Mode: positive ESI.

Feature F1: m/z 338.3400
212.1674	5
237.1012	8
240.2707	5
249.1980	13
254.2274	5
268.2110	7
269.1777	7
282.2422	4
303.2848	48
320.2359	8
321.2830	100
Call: Ion formula C22H44NO+; adduct and structure open. A better scan would help confirm this. Much of the strong signal is not assigned to this ion. Elutes at 8.7 min.

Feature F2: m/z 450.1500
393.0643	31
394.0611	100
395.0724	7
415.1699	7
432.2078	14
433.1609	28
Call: Ion formula probably C19H31O8P2+. The selected precursor is its M+1 isotope peak. Elutes at 8.8 min.

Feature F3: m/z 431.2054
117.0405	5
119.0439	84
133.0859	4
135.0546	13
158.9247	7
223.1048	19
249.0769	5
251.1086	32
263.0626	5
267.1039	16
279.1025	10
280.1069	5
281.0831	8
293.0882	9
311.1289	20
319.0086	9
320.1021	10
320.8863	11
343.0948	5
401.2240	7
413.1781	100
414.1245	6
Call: Ion formula C24H31O7+; adduct and structure open. A better scan would help confirm this. Much of the strong signal is not assigned to this ion. Elutes at 8.8 min.

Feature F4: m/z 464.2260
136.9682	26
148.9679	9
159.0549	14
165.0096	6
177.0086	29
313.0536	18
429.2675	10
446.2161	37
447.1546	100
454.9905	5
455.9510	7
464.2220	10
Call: Ion formula probably C24H34NO8+. A better scan would help confirm this. Much of the strong signal is not assigned to this ion. Elutes at 9.0 min.

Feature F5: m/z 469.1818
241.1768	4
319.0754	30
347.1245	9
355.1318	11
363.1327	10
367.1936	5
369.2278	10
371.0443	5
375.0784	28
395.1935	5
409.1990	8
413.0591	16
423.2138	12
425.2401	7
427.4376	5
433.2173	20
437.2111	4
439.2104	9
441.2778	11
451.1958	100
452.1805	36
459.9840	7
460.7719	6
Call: Ion formula probably C24H30NaO8+. A better scan would help confirm this. Much of the strong signal is not assigned to this ion. Elutes at 9.0 min.

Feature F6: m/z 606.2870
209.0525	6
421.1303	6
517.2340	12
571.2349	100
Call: Ion formula probably C31H44NO11+. A better scan would help confirm this. Much of the strong signal is not assigned to this ion. Elutes at 9.1 min.

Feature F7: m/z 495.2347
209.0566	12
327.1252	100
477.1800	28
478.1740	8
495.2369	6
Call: Ion formula C29H35O7+; adduct and structure open. A better scan would help confirm this. Elutes at 9.2 min.

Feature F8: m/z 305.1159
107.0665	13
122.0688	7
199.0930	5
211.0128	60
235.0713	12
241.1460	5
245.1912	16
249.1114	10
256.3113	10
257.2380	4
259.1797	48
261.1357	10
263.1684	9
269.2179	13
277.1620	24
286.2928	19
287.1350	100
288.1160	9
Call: Ion formula C20H17O3+; adduct and structure open. A better scan would help confirm this. Much of the strong signal is not assigned to this ion. Elutes at 9.4 min.

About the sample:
Organism: Homo sapiens
Instrument: LTQ Orbitrap Velos
Preparation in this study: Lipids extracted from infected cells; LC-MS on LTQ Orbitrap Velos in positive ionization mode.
Material: cells
Dose: MOI 5
Strain: 2B4
Time: 72 h post-infection
Method: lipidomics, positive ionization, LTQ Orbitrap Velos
Treatment: icSARS-CoV delta ORF6 mutant infection
Study: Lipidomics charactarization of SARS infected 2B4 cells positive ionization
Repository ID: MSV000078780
